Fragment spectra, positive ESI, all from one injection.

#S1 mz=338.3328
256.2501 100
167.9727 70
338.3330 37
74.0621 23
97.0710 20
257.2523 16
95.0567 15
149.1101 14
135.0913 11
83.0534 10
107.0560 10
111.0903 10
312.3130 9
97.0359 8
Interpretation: By mass alone: 135.0913 C8H11N2+. No confident formula. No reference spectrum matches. Retention time: 391 s.

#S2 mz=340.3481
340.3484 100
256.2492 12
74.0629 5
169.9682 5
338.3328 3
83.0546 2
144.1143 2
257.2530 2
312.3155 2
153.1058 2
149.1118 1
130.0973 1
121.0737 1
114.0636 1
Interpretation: Mass differences fit C2H4 to 312.3155. By mass alone: 130.0973 C5H12N3O+. No confident formula. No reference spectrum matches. Retention time: 393 s.

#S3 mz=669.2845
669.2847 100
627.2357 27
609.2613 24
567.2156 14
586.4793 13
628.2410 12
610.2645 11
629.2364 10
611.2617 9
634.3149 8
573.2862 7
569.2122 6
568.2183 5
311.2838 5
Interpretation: Mass differences fit C3H6 to 627.2357, C2H4O2 to 609.2613. No confident formula. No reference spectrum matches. Retention time: 411 s.

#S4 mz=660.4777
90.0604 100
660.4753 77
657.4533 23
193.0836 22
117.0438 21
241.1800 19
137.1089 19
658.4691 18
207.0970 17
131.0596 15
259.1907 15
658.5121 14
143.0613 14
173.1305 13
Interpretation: No confident formula. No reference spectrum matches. Retention time: 411 s.

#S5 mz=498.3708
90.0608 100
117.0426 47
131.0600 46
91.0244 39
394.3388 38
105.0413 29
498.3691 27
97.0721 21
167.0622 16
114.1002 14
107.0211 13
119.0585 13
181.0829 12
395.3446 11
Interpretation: By mass alone: 131.0600 C8H7N2+. No confident formula. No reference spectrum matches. Retention time: 415 s.

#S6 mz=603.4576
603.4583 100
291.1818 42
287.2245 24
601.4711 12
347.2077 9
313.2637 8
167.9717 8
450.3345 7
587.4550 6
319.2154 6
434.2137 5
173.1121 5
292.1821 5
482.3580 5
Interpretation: No confident formula. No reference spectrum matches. Retention time: 418 s.

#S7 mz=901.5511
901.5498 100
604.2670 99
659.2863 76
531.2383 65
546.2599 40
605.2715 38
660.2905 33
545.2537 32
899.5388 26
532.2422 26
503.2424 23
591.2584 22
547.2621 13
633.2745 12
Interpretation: Best ion formula, uncertain: C55H73N4O7+. This spectrum alone may not be enough to confirm it. Confidence 0.56. Retention time: 437 s.
Assigned peaks: 546.2599 = C31H36N3O6+; 591.2584 = C35H35N4O5+; 604.2670 = C36H36N4O5+•; 633.2745 = C39H39NO7+•; 659.2863 = C39H39N4O6+; 901.5498 = C55H73N4O7+ (precursor)
Structure candidates for C55H72N4O7 [M+H]+, most likely first: C=Cc1c(C)c2cc3nc(c4c5[nH]c(cc6nc(cc1[nH]2)C(C=O)=C6CC)c(C)c5C(=O)C4(O)C(=O)OC)C(CCC(=O)OCC=C(C)CCCC(C)CCCC(C)CCCC(C)C)C3C, p=0.33; none of these, p=0.67

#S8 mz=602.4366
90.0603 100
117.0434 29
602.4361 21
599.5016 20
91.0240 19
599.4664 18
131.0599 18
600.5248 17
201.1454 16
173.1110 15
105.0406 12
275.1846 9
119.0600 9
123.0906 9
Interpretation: By mass alone: 131.0599 C8H7N2+, 119.0600 C7H7N2+. No confident formula. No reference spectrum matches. Retention time: 452 s.

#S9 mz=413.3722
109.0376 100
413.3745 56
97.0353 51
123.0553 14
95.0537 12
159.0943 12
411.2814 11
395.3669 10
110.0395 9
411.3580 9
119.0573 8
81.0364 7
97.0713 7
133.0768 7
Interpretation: By mass alone: 123.0553 C6H7N2O+. No confident formula. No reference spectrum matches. Retention time: 454 s.

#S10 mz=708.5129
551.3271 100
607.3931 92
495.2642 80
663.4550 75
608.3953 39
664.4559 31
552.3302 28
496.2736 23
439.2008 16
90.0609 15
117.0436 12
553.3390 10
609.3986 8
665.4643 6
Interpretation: Mass differences fit C2H7N to 663.4550. Formula candidates: C44H71NO4P+ 0.10. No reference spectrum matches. Retention time: 479 s.

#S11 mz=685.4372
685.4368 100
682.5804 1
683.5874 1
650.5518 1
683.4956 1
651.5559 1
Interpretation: Composition C42H63NaO4P+; not identified further. This ion alone may not settle the call. Retention time: 479 s.

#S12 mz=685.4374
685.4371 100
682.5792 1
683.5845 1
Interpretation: Best ion formula, uncertain: C42H63NaO4P+. This ion alone may not settle the call. Retention time: 483 s.

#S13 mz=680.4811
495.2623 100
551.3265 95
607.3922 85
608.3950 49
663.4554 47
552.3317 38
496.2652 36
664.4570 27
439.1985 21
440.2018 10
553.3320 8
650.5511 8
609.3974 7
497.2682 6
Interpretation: Best ion formula, uncertain: C42H67NO4P+. Retention time: 485 s.

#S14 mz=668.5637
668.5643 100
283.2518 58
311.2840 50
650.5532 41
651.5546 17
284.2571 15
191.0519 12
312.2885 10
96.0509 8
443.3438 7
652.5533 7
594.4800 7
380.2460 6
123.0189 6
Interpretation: Best ion formula, uncertain: C43H74NO4+. A better scan would help confirm this. Retention time: 488 s.

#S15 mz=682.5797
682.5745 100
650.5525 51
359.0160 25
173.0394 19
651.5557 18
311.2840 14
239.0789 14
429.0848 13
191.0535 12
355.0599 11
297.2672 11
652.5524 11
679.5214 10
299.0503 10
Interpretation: Mass differences fit CH4O to 650.5525. No confident formula. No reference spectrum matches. Retention time: 504 s.

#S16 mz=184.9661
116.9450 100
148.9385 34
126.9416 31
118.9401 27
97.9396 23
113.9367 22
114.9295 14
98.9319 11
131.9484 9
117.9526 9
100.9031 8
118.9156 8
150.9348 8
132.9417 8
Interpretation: Reads as inorganic or metal-containing ion. Confidence 0.80. Retention time: 591 s.

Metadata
Source: Moorena bouillonii
MS platform: impact HD
Sample metadata: setting: Guam; material: cyanobacterial biomass; shrimp association: nonshrimp; latitude and longitude as deposited: 13.44 N, 144.64 E; extract: dichloromethane-methanol (2:1)
Title: Moorena bouillonii extracts
Accession: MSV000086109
